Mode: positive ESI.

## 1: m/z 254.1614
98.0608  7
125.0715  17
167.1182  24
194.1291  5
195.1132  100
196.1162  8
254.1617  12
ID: [M+H]+ of C11H19N5O2; a weak lead is Verpacamide A, NC(N)=NCCCC1NC(=O)C2CCCN2C1=O or something close to it. Likely class: Carboxylic acids and derivatives. Elutes at 0.4 min.
Candidates for C11H19N5O2 [M+H]+, with the chance of each: Verpacamide A, NC(N)=NCCCC1NC(=O)C2CCCN2C1=O: 0.59; other: 0.41
Peaks: 254.1617: C11H20N5O2+ precursor; 195.1132: C10H15N2O2+ loss of CH5N3; 194.1291: C10H16N3O+ loss of CH4N2O; 167.1182: C9H15N2O+ loss of C2H5N3O; 125.0715: C6H9N2O+; 98.0608: C5H8NO+

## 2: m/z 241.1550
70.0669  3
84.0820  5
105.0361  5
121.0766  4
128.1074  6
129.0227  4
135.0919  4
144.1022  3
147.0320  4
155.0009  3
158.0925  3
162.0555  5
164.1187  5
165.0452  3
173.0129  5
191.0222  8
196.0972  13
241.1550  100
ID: C12H21N2O3+; most likely C12H20N2O3 as [M+H]+. No structure assigned. This scan alone may not settle the call. Elutes at 0.5 min.
Peaks: 241.1550: C12H21N2O3+ precursor; 196.0972: C10H14NO3+ loss of C2H7N; 144.1022: C7H14NO2+ loss of C5H7NO; 135.0919: C8H11N2+; 128.1074: C7H14NO+; 121.0766: C7H9N2+; 84.0820: C5H10N+; 70.0669: C4H8N+

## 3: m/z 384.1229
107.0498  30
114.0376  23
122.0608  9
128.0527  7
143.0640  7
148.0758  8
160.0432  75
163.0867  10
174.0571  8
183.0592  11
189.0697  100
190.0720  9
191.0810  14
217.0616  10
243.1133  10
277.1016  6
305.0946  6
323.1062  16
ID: [M+H]+ of C16H21N3O6S; a weak lead is amoxicilloic acid, CC1(C)SC(C(NC(=O)C(N)c2ccc(O)cc2)C(=O)O)NC1C(=O)O or something close to it. Elutes at 0.5 min.
Candidates for C16H21N3O6S [M+H]+, with the chance of each: amoxicilloic acid, CC1(C)SC(C(NC(=O)C(N)c2ccc(O)cc2)C(=O)O)NC1C(=O)O: 0.59; other: 0.41
Peaks: 323.1062: C15H19N2O4S+ loss of CH3NO2; 305.0946: C15H17N2O3S+ loss of CH5NO3; 277.1016: C14H17N2O2S+; 243.1133: C14H15N2O2+; 217.0616: C11H9N2O3+; 191.0810: C10H11N2O2+; 183.0592: C8H11N2OS+; 163.0867: C9H11N2O+; 160.0432: C6H10NO2S+; 148.0758: C9H10NO+; 143.0640: C6H11N2S+; 128.0527: C6H10NS+; 122.0608: C7H8NO+; 114.0376: C5H8NS+; 107.0498: C7H7O+

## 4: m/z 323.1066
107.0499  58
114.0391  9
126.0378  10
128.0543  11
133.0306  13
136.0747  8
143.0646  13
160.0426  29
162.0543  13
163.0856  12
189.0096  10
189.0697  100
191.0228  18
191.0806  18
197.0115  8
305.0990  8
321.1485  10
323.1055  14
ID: C15H19N2O4S+; most likely C15H18N2O4S as [M+H]+. No structure assigned. This scan alone may not settle the call. Elutes at 0.5 min.
Peaks: 323.1055: C15H19N2O4S+ precursor; 305.0990: C15H17N2O3S+ loss of H2O; 191.0806: C10H11N2O2+; 189.0697: C7H13N2O2S+; 163.0856: C9H11N2O+; 162.0543: C9H8NO2+; 160.0426: C6H10NO2S+; 143.0646: C6H11N2S+; 136.0747: C8H10NO+; 133.0306: C5H9O2S+; 128.0543: C6H10NS+; 126.0378: C6H8NS+; 114.0391: C5H8NS+; 107.0499: C7H7O+

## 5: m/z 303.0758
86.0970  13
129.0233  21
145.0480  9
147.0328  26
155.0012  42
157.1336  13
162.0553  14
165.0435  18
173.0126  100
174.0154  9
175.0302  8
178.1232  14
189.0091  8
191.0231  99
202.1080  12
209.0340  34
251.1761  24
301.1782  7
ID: Losses from the precursor: C2H8NO4P to 162.0553. Small ions: 86.0970 C5H12N+. Formula candidates: C10H15N4O5S+ (87% of fragment height). Elutes at 0.5 min.

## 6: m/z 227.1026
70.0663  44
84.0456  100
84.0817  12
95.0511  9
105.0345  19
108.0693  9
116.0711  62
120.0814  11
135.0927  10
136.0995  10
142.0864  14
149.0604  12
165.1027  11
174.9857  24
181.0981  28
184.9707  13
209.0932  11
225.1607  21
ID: C10H15N2O4+; most likely C10H14N2O4 as [M+H]+. No structure assigned. Likely class: Carboxylic acids and derivatives. Elutes at 0.6 min.
Peaks: 209.0932: C10H13N2O3+ loss of H2O; 181.0981: C9H13N2O2+ loss of CH2O2; 165.1027: C9H13N2O+ loss of CH2O3; 149.0604: C9H9O2+ loss of CH6N2O2; 142.0864: C7H12NO2+ loss of C3H3NO2; 135.0927: C8H11N2+ loss of C2H4O4; 120.0814: C8H10N+; 116.0711: C5H10NO2+; 105.0345: C7H5O+; 95.0511: C6H7O+; 84.0817: C5H10N+; 84.0456: C4H6NO+; 70.0663: C4H8N+

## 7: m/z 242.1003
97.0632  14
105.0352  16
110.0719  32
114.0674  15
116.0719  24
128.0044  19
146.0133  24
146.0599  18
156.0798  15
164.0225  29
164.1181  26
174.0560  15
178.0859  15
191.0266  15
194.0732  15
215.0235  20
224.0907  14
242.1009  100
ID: Composition C9H17NNaO5+; not identified further. Another ion of the same compound would help confirm this. Elutes at 0.6 min.

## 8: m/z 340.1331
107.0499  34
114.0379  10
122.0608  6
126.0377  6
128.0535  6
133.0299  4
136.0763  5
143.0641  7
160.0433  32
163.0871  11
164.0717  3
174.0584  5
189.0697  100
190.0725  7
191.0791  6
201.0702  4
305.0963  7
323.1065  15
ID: [M+H]+ of C15H21N3O4S; best candidate, uncertain: CC1(C)SC(CNC(=O)C(N)c2ccc(O)cc2)NC1C(=O)O. Likely class: Carboxylic acids and derivatives. Elutes at 0.6 min.
Candidates for C15H21N3O4S [M+H]+, with the chance of each: CC1(C)SC(CNC(=O)C(N)c2ccc(O)cc2)NC1C(=O)O: 0.63; other: 0.37
Peaks: 323.1065: C15H19N2O4S+ loss of NH3; 305.0963: C15H17N2O3S+ loss of H2O + NH3; 189.0697: C7H13N2O2S+; 174.0584: C7H12NO2S+; 163.0871: C9H11N2O+; 160.0433: C6H10NO2S+; 143.0641: C6H11N2S+; 136.0763: C8H10NO+; 128.0535: C6H10NS+; 126.0377: C6H8NS+; 122.0608: C7H8NO+; 114.0379: C5H8NS+; 107.0499: C7H7O+

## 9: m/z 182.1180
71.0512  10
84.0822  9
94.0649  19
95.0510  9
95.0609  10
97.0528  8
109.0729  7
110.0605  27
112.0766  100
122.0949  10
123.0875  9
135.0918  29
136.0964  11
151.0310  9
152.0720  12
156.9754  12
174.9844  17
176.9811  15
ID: C10H16NO2+; most likely C10H15NO2 as [M+H]+. No structure assigned. Elutes at 0.7 min.
Peaks: 152.0720: C8H10NO2+ loss of C2H6; 122.0949: C8H12N+ loss of C2H4O2; 112.0766: C6H10NO+ loss of C4H6O; 110.0605: C6H8NO+ loss of C4H8O; 95.0510: C6H7O+ loss of C4H9NO; 94.0649: C6H8N+ loss of C4H8O2; 84.0822: C5H10N+ loss of C5H6O2

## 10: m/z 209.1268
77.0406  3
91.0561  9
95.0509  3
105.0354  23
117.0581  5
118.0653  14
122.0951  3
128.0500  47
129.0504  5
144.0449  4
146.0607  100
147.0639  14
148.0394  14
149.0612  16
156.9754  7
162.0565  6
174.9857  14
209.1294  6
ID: Best ion formula, uncertain: C11H17N2O2+. This scan alone may not settle the call. Elutes at 0.8 min.
Peaks: 209.1294: C11H17N2O2+ precursor; 149.0612: C9H9O2+ loss of C2H8N2; 146.0607: C9H8NO+ loss of C2H9NO; 128.0500: C9H6N+ loss of C2H11NO2; 118.0653: C8H8N+ loss of C3H9NO2; 105.0354: C7H5O+; 91.0561: C7H7+

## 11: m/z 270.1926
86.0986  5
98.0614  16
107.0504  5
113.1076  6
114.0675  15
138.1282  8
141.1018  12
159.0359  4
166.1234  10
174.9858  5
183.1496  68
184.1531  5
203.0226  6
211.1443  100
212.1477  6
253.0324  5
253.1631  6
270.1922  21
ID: [M+H]+ of C12H23N5O2; a weak lead is cyclo(L-Leu-Arg), CC(C)CC1NC(=O)C(CCCNC(=N)N)NC1=O or something close to it. Likely class: Carboxylic acids and derivatives. Elutes at 0.8 min.
Candidates for C12H23N5O2 [M+H]+, with the chance of each: cyclo(L-Leu-Arg), CC(C)CC1NC(=O)C(CCCNC(=N)N)NC1=O: 0.59; CCC(C)C1NC(=O)C(CCCNC(=N)N)NC1=O (in silico): 0.05; other: 0.36
Peaks: 270.1922: C12H24N5O2+ precursor; 211.1443: C11H19N2O2+ loss of CH5N3; 183.1496: C10H19N2O+ loss of C2H5N3O; 166.1234: C10H16NO+; 141.1018: C7H13N2O+; 138.1282: C9H16N+; 114.0675: C4H8N3O+; 113.1076: C6H13N2+; 107.0504: C7H7O+; 98.0614: C5H8NO+

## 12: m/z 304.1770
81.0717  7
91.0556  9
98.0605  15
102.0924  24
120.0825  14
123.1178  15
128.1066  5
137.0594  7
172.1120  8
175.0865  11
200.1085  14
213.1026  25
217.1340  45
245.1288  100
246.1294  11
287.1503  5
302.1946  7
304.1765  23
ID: Best ion formula, uncertain: C15H22N5O2+. Elutes at 0.9 min.
Candidates for C15H21N5O2 [M+H]+, with the chance of each: N=C(N)NCCCC1NC(=O)C(Cc2ccccc2)NC1=O: 0.43; other: 0.57
Peaks: 304.1765: C15H22N5O2+ precursor; 287.1503: C15H19N4O2+ loss of NH3; 245.1288: C14H17N2O2+ loss of CH5N3; 217.1340: C13H17N2O+ loss of C2H5N3O; 213.1026: C13H13N2O+ loss of C2H9N3O; 200.1085: C13H14NO+; 175.0865: C10H11N2O+; 172.1120: C12H14N+; 137.0594: C8H9O2+; 128.1066: C7H14NO+; 123.1178: C9H15+; 120.0825: C8H10N+; 102.0924: C5H12NO+; 98.0605: C5H8NO+; 91.0556: C7H7+; 81.0717: C6H9+

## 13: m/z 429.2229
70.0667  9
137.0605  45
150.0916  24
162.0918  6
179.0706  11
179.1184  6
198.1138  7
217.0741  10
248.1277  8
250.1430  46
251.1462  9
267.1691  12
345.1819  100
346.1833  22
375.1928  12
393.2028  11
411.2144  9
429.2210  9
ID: Losses from the precursor: 2 H2O to 393.2028, 3 H2O to 375.1928, C6H10O5 to 267.1691. Small ions: 70.0667 C4H8N+. Formula candidates: C20H33N2O8+ (100% of fragment height). Elutes at 0.9 min.

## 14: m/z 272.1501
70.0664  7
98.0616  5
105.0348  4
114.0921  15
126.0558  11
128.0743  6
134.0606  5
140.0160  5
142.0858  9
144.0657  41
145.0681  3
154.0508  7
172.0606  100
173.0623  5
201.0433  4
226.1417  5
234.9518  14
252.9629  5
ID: C13H22NO5+; most likely C13H21NO5 as [M+H]+. No structure assigned. Elutes at 1.2 min.
Peaks: 226.1417: C12H20NO3+ loss of CH2O2; 172.0606: C7H10NO4+; 154.0508: C7H8NO3+; 144.0657: C6H10NO3+; 142.0858: C7H12NO2+; 134.0606: C8H8NO+; 126.0558: C6H8NO2+; 114.0921: C6H12NO+; 98.0616: C5H8NO+; 70.0664: C4H8N+

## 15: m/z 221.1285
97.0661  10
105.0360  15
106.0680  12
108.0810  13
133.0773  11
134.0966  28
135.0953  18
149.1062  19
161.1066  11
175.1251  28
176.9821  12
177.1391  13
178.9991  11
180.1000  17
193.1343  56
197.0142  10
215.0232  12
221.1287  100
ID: Best ion formula, uncertain: C12H17N2O2+. Elutes at 1.2 min.
Peaks: 221.1287: C12H17N2O2+ precursor; 193.1343: C11H17N2O+ loss of CO; 177.1391: C11H17N2+ loss of CO2; 175.1251: C11H15N2+ loss of CH2O2; 161.1066: C10H13N2+ loss of C2H4O2; 149.1062: C9H13N2+ loss of C3H4O2; 134.0966: C9H12N+ loss of C3H5NO2; 133.0773: C8H9N2+ loss of C4H8O2; 108.0810: C7H10N+; 97.0661: C6H9O+

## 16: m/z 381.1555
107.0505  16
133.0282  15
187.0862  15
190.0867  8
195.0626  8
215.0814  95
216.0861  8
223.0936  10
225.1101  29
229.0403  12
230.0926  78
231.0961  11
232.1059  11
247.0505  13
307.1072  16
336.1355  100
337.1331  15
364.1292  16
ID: C20H21N4O4+; most likely C20H20N4O4 as [M+H]+. No structure assigned. Elutes at 1.3 min.
Peaks: 364.1292: C20H18N3O4+ loss of NH3; 337.1331: C18H17N4O3+ loss of C2H4O; 336.1355: C19H18N3O3+ loss of CH3NO; 307.1072: C18H15N2O3+ loss of C2H6N2O; 232.1059: C12H14N3O2+; 230.0926: C12H12N3O2+; 225.1101: C12H17O4+; 215.0814: C12H11N2O2+; 190.0867: C11H12NO2+; 187.0862: C11H11N2O+; 133.0282: C8H5O2+; 107.0505: C7H7O+

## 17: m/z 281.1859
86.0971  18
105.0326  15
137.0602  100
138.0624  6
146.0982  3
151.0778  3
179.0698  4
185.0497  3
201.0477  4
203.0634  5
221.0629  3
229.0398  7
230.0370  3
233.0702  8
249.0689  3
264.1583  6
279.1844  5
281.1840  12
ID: C15H25N2O3+; most likely C15H24N2O3 as [M+H]+. No structure assigned. Likely class: Phenols. Elutes at 1.3 min.
Candidates for C15H24N2O3 [M+H]+, with the chance of each: COc1cc(CCC(=O)NCCCCCN)ccc1O (in silico): 0.17; other: 0.83
Peaks: 281.1840: C15H25N2O3+ precursor; 264.1583: C15H22NO3+ loss of NH3; 179.0698: C10H11O3+; 137.0602: C8H9O2+; 105.0326: C7H5O+; 86.0971: C5H12N+

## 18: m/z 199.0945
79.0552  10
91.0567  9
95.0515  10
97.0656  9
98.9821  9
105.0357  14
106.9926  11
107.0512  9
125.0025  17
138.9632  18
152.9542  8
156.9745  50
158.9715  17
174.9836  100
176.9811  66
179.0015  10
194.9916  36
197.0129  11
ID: Unknown. Elutes at 1.4 min.

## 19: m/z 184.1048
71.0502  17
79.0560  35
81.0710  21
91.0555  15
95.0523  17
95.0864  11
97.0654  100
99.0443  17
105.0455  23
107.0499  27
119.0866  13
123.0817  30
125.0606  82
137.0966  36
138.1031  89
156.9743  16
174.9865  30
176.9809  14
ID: Not annotated. Elutes at 1.6 min.

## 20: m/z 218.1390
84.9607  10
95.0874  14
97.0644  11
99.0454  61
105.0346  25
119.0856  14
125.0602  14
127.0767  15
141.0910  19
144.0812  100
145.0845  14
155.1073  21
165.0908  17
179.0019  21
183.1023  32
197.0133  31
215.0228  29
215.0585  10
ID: C10H20NO4+; most likely C10H16O4 as [M+NH4]+. No structure assigned. Elutes at 1.6 min.
Candidates for C10H16O4 [M+NH4]+, with the chance of each: 6,9-dioxo-decanoic acid, CC(=O)CCC(=O)CCCCC(=O)O: 0.32; 4-acetyl-4-hydroxyoctane-2,7-dione, CC(=O)CCC(O)(CC(C)=O)C(C)=O: 0.03; other: 0.65
Peaks: 183.1023: C10H15O3+ loss of H2O + NH3; 165.0908: C10H13O2+ loss of 2 H2O + NH3; 155.1073: C9H15O2+ loss of CH5NO2; 141.0910: C8H13O2+ loss of C2H7NO2; 127.0767: C7H11O2+ loss of C3H9NO2; 125.0602: C7H9O2+ loss of C3H11NO2; 119.0856: C9H11+ loss of CH9NO4; 105.0346: C7H5O+; 99.0454: C5H7O2+; 97.0644: C6H9O+; 95.0874: C7H11+

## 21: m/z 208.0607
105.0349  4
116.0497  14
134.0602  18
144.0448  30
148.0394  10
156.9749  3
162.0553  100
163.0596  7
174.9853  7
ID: C10H10NO4+; most likely C10H9NO4 as [M+H]+. No structure assigned. This scan alone may not settle the call. Elutes at 1.6 min.
Candidates for C10H9NO4 [M+H]+, with the chance of each: 2-(7-hydroxy-2-oxo-1,3-dihydroindol-3-yl)acetic acid, O=C(O)CC1C(=O)Nc2c(O)cccc21: 0.12; 2-(6-hydroxy-2-oxo-1,3-dihydroindol-3-yl)acetic acid, O=C(O)CC1C(=O)Nc2cc(O)ccc21: 0.04; 2-(5-hydroxy-2-oxo-1,3-dihydroindol-3-yl)acetic acid, O=C(O)CC1C(=O)Nc2ccc(O)cc21 (in silico): 0.03; other: 0.81
Peaks: 162.0553: C9H8NO2+ loss of CH2O2; 148.0394: C8H6NO2+ loss of C2H4O2; 144.0448: C9H6NO+ loss of CH2O2 + H2O; 134.0602: C8H8NO+ loss of C2H2O3; 116.0497: C8H6N+ loss of C2H4O4; 105.0349: C7H5O+

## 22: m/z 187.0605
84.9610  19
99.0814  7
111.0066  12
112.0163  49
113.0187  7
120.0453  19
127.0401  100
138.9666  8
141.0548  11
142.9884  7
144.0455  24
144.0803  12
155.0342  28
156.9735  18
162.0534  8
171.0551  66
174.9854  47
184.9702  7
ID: Composition C8H11O5+; not identified further. Another ion of the same compound would help confirm this. Some main peaks are unassigned, so the spectrum may be mixed. Elutes at 1.8 min.

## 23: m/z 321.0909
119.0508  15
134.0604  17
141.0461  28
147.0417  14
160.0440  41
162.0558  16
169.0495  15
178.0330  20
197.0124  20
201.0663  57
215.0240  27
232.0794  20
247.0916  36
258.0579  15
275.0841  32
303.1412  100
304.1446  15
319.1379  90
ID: Losses from the precursor: CH2O2 to 275.0841, C2H2O3 to 247.0916. Elutes at 1.8 min.

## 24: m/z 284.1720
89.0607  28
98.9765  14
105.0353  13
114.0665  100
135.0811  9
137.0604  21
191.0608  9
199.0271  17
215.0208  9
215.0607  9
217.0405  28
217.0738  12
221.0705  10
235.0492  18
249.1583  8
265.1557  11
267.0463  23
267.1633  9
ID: Small ions: 89.0607 C4H9O2+. Often a marker: 89.0607 (polyethylene glycol unit); isomers are possible. Formula candidates: C11H26NO7+ (41% of fragment height). Elutes at 2.1 min.

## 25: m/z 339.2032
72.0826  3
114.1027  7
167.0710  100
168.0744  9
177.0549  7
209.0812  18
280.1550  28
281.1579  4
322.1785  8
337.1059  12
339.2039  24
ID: Formula candidates: C16H27N4O4+ (81% of fragment height). The first would be C16H26N4O4 as [M+H]+. If C16H27N4O4+: fragment formulas: 322.1785 C16H24N3O4+, 280.1550 C15H22NO4+, 209.0812 C11H13O4+, 177.0549 C10H9O3+, 167.0710 C9H11O3+, 114.1027 C5H12N3+. Elutes at 2.2 min.

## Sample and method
Organism: Homo sapiens
Instrument: impact
Study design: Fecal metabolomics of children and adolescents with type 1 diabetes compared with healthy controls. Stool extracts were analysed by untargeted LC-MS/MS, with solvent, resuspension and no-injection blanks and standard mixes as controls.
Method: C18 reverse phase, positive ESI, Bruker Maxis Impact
Clinical group: healthy
Material: feces
Extract: methanol-water (1:1)
Study: SEED Grants - - Fecal
Tags: GNPS, SEED Grants, Metabolomics, Fecal
